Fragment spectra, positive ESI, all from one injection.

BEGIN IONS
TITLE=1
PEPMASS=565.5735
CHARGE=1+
281.2985 277 C18H37N2+
282.2824 984 C18H36NO+
299.3092 565 C18H39N2O+
309.3298 283 C20H41N2+
310.3139 999 C20H40NO+
327.3405 559 C20H43N2O+
565.5665 52 C36H73N2O2+ precursor
END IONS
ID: [M+H]+ of C36H72N2O2; probably N-[2-(hexadecanoylamino)ethyl]octadecanamide, CCCCCCCCCCCCCCCCCC(=O)NCCNC(=O)CCCCCCCCCCCCCCC or a near isomer. Class: Fatty Acyls. Retention 3987 s.
Structure candidates for C36H72N2O2 [M+H]+, most likely first: N-[2-(hexadecanoylamino)ethyl]octadecanamide, CCCCCCCCCCCCCCCCCC(=O)NCCNC(=O)CCCCCCCCCCCCCCC (0.73); other (0.27)

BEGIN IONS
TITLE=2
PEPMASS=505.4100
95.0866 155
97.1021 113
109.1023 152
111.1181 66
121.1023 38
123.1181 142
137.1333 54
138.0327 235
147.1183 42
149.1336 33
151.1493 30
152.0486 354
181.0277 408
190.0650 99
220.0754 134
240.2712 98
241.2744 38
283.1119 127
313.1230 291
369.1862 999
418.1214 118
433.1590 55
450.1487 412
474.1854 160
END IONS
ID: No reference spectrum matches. No confident formula. Fragments with one fitting formula: 123.1181 C9H15+, 111.1181 C8H15+, 109.1023 C8H13+, 97.1021 C7H13+, 95.0866 C7H11+. Retention 3989 s.

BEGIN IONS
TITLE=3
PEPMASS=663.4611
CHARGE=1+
439.2073 118 C26H32O4P+
495.2713 999 C30H40O4P+
551.3338 962 C34H48O4P+
607.3970 431 C38H56O4P+ (C4H8 lost)
663.4595 93 C42H64O4P+ precursor
END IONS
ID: [M+H]+ of C42H63O4P, probably Tris(2,4-di-tert-butylphenyl)phosphate, CC(C)(C)c1ccc(OP(=O)(Oc2ccc(C(C)(C)C)cc2C(C)(C)C)Oc2ccc(C(C)(C)C)cc2C(C)(C)C)c(C(C)(C)C)c1. Class: Organic phosphoric acids and derivatives. Retention 3992 s.
Structure candidates for C42H63O4P [M+H]+, most likely first: Tris(2,4-di-tert-butylphenyl)phosphate, CC(C)(C)c1ccc(OP(=O)(Oc2ccc(C(C)(C)C)cc2C(C)(C)C)Oc2ccc(C(C)(C)C)cc2C(C)(C)C)c(C(C)(C)C)c1 (0.80); tris(3,5-ditert-butylphenyl) phosphate, CC(C)(C)c1cc(OP(=O)(Oc2cc(C(C)(C)C)cc(C(C)(C)C)c2)Oc2cc(C(C)(C)C)cc(C(C)(C)C)c2)cc(C(C)(C)C)c1 (0.04); other (0.16)

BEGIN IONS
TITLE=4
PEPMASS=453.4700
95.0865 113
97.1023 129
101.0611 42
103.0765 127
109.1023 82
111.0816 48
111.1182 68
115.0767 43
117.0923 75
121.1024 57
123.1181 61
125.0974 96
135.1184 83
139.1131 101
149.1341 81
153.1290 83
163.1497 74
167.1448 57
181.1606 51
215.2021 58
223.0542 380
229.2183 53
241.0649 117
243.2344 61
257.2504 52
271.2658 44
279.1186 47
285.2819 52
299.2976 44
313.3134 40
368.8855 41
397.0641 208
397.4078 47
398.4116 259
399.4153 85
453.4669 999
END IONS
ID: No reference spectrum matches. No confident formula. Mass differences fit C4H8 to 397.4078. Fragments with one fitting formula: 163.1497 C12H19+, 149.1341 C11H17+, 135.1184 C10H15+, 123.1181 C9H15+, 121.1024 C9H13+, 111.1182 C8H15+, 109.1023 C8H13+, 97.1023 C7H13+, 95.0865 C7H11+. Retention 3999 s.

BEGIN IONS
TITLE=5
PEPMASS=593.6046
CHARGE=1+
309.3297 277 C20H41N2+
310.3134 999 C20H40NO+
327.3401 559 C20H43N2O+
593.6039 32 C38H77N2O2+ precursor
END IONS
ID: [M+H]+ of C38H76N2O2; probably CCCCCCCCCCCCCCCCCC(=O)NCCNC(=O)CCCCCCCCCCCCCCCCC or a near isomer. Class: Fatty Acyls. Retention 4001 s.
Structure candidates for C38H76N2O2 [M+H]+, most likely first: CCCCCCCCCCCCCCCCCC(=O)NCCNC(=O)CCCCCCCCCCCCCCCCC (0.75); other (0.25)

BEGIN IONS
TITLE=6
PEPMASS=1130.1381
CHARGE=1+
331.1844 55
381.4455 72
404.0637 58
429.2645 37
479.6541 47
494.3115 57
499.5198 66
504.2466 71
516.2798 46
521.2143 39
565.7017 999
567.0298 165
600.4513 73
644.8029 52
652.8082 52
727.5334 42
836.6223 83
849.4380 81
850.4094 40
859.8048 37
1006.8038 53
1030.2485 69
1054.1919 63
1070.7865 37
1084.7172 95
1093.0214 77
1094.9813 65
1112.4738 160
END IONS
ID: The ion is C72H145N4O4+. Another ion of the same compound would help confirm this. Much of the strong signal is not assigned to this ion. Retention 4012 s.

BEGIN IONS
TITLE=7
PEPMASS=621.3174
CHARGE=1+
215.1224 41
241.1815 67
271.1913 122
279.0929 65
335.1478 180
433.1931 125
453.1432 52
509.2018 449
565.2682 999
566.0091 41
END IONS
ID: The ion is C33H51O7P2+. A better scan would help confirm this. Retention 4017 s.

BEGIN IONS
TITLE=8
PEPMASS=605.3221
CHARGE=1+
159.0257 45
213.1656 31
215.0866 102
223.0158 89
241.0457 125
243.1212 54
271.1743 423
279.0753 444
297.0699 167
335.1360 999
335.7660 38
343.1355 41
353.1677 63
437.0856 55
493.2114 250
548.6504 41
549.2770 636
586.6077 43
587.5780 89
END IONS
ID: The ion is C33H51O6P2+. A better scan would help confirm this. Retention 4017 s.

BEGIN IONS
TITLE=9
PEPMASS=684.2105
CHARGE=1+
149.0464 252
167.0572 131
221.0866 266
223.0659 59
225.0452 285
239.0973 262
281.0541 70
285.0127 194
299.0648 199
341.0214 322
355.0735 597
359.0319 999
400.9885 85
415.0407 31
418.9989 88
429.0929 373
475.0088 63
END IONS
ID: Likely siloxane background ion. Retention 4017 s.

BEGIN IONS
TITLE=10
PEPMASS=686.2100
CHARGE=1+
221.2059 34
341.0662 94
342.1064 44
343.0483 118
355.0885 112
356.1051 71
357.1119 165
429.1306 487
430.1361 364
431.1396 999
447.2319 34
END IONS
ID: Likely siloxane background ion. A better scan would help confirm this. Retention 4022 s.

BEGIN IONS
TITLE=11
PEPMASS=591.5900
282.2826 40
307.3147 216 C20H39N2+
308.2983 995 C20H38NO+
309.3299 211 C20H41N2+
310.3138 999 C20H40NO+
325.3248 390 C20H41N2O+
327.3405 385 C20H43N2O+
336.3300 38
END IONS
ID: Tentatively N-[2-[[(Z)-octadec-9-enoyl]amino]ethyl]octadecanamide, CCCCCCCCC=CCCCCCCCC(=O)NCCNC(=O)CCCCCCCCCCCCCCCCC or a related isomer (C38H74N2O2, [M+H]+). Class: Fatty Acyls. Retention 4030 s.
Structure candidates for C38H74N2O2 [M+H]+, most likely first: N-[2-[[(Z)-octadec-9-enoyl]amino]ethyl]octadecanamide, CCCCCCCCC=CCCCCCCCC(=O)NCCNC(=O)CCCCCCCCCCCCCCCCC (0.64); other (0.36)

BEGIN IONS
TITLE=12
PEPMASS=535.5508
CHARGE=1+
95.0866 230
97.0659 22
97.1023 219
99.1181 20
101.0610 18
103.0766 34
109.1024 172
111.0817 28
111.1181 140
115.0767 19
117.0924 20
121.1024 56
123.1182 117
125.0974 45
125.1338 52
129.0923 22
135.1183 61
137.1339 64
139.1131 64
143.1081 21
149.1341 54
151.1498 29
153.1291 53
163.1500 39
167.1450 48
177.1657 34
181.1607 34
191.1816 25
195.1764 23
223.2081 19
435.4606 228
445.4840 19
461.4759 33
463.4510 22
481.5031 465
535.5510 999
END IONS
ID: Likely inorganic or metal-containing ion. A better scan would help confirm this. Retention 4033 s.

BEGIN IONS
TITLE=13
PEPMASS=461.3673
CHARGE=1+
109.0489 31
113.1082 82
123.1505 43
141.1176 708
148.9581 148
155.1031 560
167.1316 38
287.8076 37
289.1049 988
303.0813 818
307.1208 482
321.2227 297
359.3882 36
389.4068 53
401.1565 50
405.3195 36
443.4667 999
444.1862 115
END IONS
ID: The ion is C29H49O4+. A better scan would help confirm this. Much of the strong signal is not assigned to this ion. Retention 4036 s.

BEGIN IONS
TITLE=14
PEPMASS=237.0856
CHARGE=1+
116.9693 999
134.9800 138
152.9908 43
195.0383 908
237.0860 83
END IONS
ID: Reads as calcium adduct ion (CaC8H21O3S+). Retention 4038 s.

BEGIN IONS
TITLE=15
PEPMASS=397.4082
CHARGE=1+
93.0709 239 C7H9+
95.0866 568 C7H11+
97.0659 251 C6H9O+
97.1022 753 C7H13+
101.0609 234 C5H9O2+
103.0765 999 C5H11O2+
107.0867 285 C8H11+
109.1023 385 C8H13+
111.0816 245 C7H11O+
111.1181 296 C8H15+
115.0766 148 C6H11O2+
117.0922 425 C6H13O2+
121.1025 486 C9H13+
123.1181 190 C9H15+
125.0974 398 C8H13O+
131.1081 181 C7H15O2+
135.1182 526 C10H15+
139.1132 408 C9H15O+
145.1237 149 C8H17O2+
149.1340 386 C11H17+
153.1290 240 C10H17O+
159.1398 130 C9H19O2+
163.1498 300 C12H19+
167.1449 191 C11H19O+
173.1553 157 C10H21O2+
177.1656 196 C13H21+
181.1606 116 C12H21O+
187.1712 162 C11H23O2+
191.1810 119 C14H23+
201.1870 138 C12H25O2+
215.2027 131 C13H27O2+
223.0541 304
229.2187 143 C14H29O2+
243.2341 126 C15H31O2+
257.2501 107 C16H33O2+
397.4072 288 C26H53O2+ precursor
END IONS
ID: Likely formula C26H52O2 ([M+H]+, ion C26H53O2+). A better scan would help confirm this. Retention 4040 s.
Structure candidates for C26H52O2 [M+H]+, most likely first: Methyl pentacosanoate, CCCCCCCCCCCCCCCCCCCCCCCCC(=O)OC (0.08); Ethyl tetracosanoate, CCCCCCCCCCCCCCCCCCCCCCCC(=O)OCC (0.03); other (0.89)

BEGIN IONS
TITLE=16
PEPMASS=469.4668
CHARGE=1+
329.2864 163
413.1158 148
414.0696 39
451.4584 999 C30H59O2+ (H2O lost)
452.4526 93
END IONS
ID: Ion formula probably C30H61O3+. Retention 4040 s.

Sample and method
Source: Mus musculus
Acquired on: LTQ Orbitrap Velos
Preparation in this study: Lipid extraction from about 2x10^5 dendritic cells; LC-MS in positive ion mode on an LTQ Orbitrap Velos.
Treatment: mock inoculum
Material: dendritic cells
Method: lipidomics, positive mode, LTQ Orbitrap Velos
Time: 4 h
Data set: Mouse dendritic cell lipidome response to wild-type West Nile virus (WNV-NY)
